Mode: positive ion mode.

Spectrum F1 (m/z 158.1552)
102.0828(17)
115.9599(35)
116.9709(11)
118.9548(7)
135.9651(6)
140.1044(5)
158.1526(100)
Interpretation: Best ion formula, uncertain: C9H20NO+. A better scan would help confirm this. Elutes at 382 s.

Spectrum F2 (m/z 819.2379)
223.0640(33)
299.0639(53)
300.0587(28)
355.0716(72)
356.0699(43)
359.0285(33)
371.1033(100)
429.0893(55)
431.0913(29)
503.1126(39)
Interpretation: Reads as siloxane background ion. A better scan would help confirm this. Elutes at 385 s.

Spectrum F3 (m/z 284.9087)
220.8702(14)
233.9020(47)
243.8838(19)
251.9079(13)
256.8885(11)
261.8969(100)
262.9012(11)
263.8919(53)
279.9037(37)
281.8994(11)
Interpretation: Reads as inorganic or metal-containing ion. Elutes at 388 s.

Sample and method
Mass spectrometer: maXis
Run type: blank
Dataset: DrugMetabolism
Keywords: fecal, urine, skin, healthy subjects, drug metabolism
